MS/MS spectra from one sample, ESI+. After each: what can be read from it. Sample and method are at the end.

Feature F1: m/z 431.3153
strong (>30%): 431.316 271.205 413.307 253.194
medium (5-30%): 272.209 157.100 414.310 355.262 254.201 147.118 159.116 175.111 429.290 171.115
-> The ion is C27H43O4+. This scan alone may not settle the call. Observed at 6.1 min.
Peaks: 157.100: C12H13+; 159.116: C12H15+; 175.111: C12H15O+; 253.194: C19H25+; 271.205: C19H27O+; 355.262: C24H35O2+ (C3H8O2 lost); 431.316: precursor

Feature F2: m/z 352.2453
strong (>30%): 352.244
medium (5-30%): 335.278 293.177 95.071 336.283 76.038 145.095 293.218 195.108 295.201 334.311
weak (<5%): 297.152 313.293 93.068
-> The ion is C18H35NNaO4+. Another ion of the same compound would help confirm this. Observed at 6.2 min.

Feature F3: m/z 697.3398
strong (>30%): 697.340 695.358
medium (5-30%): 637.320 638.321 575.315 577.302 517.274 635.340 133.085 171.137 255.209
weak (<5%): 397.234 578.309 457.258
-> Ion formula probably C33H54NaO14+. This scan alone may not settle the call. Observed at 6.2 min.
Peaks: 133.085: C6H13O3+; 171.137: C10H19O2+; 397.234: C23H34NaO4+; 517.274: C27H42NaO8+; 577.302: C31H45O10+; 578.309: C31H46O10+•; 635.340: C32H52NaO11+ (CH2O3 lost); 697.340: precursor

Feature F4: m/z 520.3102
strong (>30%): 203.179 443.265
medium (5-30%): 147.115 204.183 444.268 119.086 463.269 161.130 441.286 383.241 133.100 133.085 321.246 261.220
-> The ion is C25H46NO10+. This scan alone may not settle the call. Observed at 6.2 min.
Peaks: 119.086: C9H11+; 133.085: C6H13O3+; 203.179: C15H23+; 261.220: C18H29O+; 383.241: C21H35O6+; 441.286: C24H41O7+ (CH5NO3 lost); 443.265: C23H39O8+ (C2H7NO2 lost)

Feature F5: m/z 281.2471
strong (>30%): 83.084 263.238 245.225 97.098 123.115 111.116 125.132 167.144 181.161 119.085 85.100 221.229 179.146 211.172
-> The ion is C18H33O2+. This scan alone may not settle the call. Observed at 6.2 min.

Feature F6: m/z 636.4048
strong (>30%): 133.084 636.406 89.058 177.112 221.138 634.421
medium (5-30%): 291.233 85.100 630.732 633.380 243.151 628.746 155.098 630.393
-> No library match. Formula: undetermined. Observed at 6.2 min.

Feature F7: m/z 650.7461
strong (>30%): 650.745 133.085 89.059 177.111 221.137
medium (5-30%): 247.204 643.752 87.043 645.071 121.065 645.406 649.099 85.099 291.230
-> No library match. Formula: undetermined. Low-mass fragments fit 121.065 C8H9O+, 87.043 C4H7O2+. Observed at 6.2 min.

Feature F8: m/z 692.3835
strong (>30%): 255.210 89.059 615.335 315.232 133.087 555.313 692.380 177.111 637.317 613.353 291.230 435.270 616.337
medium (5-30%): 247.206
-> Ion formula probably C33H58NO14+. This scan alone may not settle the call. Observed at 6.2 min.
Peaks: 89.059: C4H9O2+; 133.087: C6H13O3+; 247.206: C17H27O+; 255.210: C19H27+; 291.230: C19H31O2+; 315.232: C21H31O2+; 555.313: C29H47O10+; 615.335: C31H51O12+ (C2H7NO2 lost); 692.380: precursor

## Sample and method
Source: Homo sapiens
Acquired on: maXis
Study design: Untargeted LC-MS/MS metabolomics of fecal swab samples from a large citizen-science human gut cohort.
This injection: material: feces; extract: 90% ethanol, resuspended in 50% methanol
Data set: AmericanGut3K dataset
